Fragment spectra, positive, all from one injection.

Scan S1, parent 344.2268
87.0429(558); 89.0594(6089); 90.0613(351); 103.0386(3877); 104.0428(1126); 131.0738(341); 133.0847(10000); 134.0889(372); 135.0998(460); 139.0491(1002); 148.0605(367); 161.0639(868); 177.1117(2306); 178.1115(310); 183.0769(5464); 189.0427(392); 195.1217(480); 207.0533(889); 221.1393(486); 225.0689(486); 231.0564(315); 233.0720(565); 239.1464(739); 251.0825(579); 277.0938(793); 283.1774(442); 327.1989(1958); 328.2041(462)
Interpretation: [M+NH4]+ of C14H30O8, probably heptaethylene glycol, OCCOCCOCCOCCOCCOCCOCCO. Class: Organooxygen compounds. Estimated probability 0.80. It comes off at 2.5 min.
Candidates for C14H30O8 [M+NH4]+, with the chance of each: heptaethylene glycol, OCCOCCOCCOCCOCCOCCOCCO 0.80; other 0.20
Peak formulas, by exact mass: 87.0429 = C4H7O2+; 89.0594 = C4H9O2+ (*CCOCCO); 103.0386 = C4H7O3+; 133.0847 = C6H13O3+ (*CCOCCOCCO); 177.1117 = C8H17O4+ (*CCOCCOCCOCCO); 195.1217 = C8H19O5+ (*OCCOCCOCCOCCO); 327.1989 = C14H31O8+

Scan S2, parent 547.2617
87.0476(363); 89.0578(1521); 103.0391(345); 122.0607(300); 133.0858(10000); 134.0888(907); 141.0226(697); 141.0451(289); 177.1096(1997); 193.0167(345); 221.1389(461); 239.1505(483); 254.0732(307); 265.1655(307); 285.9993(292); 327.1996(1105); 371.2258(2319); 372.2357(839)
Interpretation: Tentative composition C22H43O15+. This ion alone may not settle the call. Estimated probability 0.56. It comes off at 2.7 min.
Peak formulas, by exact mass: 133.0858 = C6H13O3+; 327.1996 = C14H31O8+; 371.2258 = C16H35O9+

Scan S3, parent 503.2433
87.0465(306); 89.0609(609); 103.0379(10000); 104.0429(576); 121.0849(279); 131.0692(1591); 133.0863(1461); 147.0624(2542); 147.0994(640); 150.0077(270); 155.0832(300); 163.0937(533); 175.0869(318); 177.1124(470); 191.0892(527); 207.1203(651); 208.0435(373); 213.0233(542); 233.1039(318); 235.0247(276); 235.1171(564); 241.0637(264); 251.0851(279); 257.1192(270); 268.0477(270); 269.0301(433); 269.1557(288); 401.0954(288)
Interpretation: Small ions: 133.0863 C6H13O3+, 103.0379 C4H7O3+. It comes off at 3.0 min.

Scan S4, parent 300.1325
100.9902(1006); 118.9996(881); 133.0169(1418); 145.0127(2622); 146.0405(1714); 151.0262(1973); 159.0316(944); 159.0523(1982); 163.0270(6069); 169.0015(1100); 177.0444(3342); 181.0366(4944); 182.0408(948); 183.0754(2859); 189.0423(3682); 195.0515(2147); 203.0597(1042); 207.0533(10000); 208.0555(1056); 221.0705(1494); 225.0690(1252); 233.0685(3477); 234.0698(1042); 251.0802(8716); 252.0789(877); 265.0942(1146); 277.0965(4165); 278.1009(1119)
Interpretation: Neutral losses: H2O + NH3 to 265.0942. It comes off at 3.3 min.

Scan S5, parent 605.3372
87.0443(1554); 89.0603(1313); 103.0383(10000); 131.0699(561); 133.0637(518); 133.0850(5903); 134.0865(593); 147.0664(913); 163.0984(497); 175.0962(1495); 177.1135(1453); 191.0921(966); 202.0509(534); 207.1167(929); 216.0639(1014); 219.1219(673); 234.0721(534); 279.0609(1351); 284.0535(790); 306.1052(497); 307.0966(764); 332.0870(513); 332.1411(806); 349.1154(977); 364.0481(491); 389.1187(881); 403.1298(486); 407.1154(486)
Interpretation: Tentative composition C26H53O15+. Estimated probability 0.89. It comes off at 3.4 min.
Peak formulas, by exact mass: 87.0443 = C4H7O2+; 103.0383 = C4H7O3+; 131.0699 = C6H11O3+; 133.0637 = C9H9O+; 133.0850 = C6H13O3+; 175.0962 = C8H15O4+; 207.1167 = C16H15+; 219.1219 = C10H19O5+; 307.0966 = C19H15O4+

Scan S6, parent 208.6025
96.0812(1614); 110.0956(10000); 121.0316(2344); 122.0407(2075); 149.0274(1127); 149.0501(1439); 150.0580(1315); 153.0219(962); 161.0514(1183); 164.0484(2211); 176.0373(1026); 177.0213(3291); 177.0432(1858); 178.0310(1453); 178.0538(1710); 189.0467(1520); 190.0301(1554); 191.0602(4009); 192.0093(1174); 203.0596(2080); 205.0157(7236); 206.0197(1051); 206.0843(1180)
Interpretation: Unknown. It comes off at 3.5 min.

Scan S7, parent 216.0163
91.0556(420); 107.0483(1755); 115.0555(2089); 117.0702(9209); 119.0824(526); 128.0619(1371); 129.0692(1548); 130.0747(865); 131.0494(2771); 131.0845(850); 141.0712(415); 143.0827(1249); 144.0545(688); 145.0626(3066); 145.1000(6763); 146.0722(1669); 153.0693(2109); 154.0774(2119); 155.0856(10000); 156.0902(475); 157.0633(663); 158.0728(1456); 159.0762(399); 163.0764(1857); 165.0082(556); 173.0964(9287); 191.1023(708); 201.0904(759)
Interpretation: No confident match or formula. It comes off at 4.0 min.

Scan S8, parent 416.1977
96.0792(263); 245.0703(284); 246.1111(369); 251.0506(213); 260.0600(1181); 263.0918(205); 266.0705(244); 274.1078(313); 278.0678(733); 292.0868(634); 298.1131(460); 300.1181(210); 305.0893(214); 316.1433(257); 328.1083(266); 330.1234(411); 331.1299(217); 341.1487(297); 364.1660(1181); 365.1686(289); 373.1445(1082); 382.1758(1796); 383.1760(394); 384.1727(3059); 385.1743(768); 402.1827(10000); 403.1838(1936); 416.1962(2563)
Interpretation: Probably not a sample metabolite as such: iron adduct ion, FeC18H36N2O5+. Estimated probability 0.62. It comes off at 4.1 min.

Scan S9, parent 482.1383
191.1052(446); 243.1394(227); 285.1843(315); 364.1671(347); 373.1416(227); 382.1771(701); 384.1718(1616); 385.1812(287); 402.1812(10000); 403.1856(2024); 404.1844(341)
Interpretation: C21H25FN3O7S+; most likely C21H24FN3O7S as [M+H]+. No structure assigned. Estimated probability 0.87. It comes off at 4.3 min.
Candidates for C21H24FN3O7S [M+H]+, with the chance of each: COc1c(N2CC3CCCN(S(=O)(=O)O)C3C2)c(F)cc2c(=O)c(C(=O)O)cn(C3CC3)c12 0.50; COc1c(N2CC3CCCNC3C2)c(F)cc2c(=O)c(C(=O)OS(=O)(=O)O)cn(C3CC3)c12 0.17; other 0.33
Peak formulas, by exact mass: 191.1052 = C12H15O2+; 382.1771 = C18H25FN3O5+; 384.1718 = C21H23FN3O3+; 402.1812 = C21H25FN3O4+

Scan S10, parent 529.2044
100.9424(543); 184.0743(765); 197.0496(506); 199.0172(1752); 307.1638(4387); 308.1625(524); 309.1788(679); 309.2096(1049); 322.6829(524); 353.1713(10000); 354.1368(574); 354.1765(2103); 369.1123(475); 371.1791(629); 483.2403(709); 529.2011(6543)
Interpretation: Tentative composition C26H34NaO10+. This ion alone may not settle the call. Estimated probability 0.70. It comes off at 5.1 min.
Peak formulas, by exact mass: 307.1638 = C19H24NaO2+; 353.1713 = C20H26NaO4+; 369.1123 = C15H22NaO9+; 371.1791 = C20H28NaO5+; 529.2011 = precursor

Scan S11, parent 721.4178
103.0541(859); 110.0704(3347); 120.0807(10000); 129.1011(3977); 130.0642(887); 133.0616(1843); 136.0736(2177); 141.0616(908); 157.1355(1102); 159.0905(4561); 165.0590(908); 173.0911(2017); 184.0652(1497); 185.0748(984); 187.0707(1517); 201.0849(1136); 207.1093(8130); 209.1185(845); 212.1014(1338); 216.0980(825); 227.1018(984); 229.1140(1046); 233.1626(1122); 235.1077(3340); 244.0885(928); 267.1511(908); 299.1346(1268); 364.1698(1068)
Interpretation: Small ions: 173.0911 C7H13N2O3+, 159.0905 C10H11N2+, 130.0642 C9H8N+, 120.0807 C8H10N+, 110.0704 C5H8N3+, 103.0541 C8H7+. It comes off at 5.7 min.

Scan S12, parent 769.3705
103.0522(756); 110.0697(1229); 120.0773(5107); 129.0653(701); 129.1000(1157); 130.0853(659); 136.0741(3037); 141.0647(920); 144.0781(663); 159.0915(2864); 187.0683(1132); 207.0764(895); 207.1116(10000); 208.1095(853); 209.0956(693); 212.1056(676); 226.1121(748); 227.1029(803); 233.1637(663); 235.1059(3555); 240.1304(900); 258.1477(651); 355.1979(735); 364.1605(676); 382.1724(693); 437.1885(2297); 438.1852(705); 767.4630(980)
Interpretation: Small ions: 141.0647 C6H9N2O2+, 129.0653 C5H9N2O2+. It comes off at 5.7 min.

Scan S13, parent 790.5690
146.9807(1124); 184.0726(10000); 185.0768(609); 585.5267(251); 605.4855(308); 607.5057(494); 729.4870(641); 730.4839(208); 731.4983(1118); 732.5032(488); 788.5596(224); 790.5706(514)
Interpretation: Tentative composition C44H82NNaO7P+. Class: Glycerophospholipids. Estimated probability 0.74. It comes off at 8.2 min.
Peak formulas, by exact mass: 146.9807 = C2H5NaO4P+; 731.4983 = C41H73NaO7P+; 790.5706 = precursor

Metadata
Source: Homo sapiens
Acquired on: maXis
Run details: material: plasma
Dataset: S aureus infection biomarkers
Accession: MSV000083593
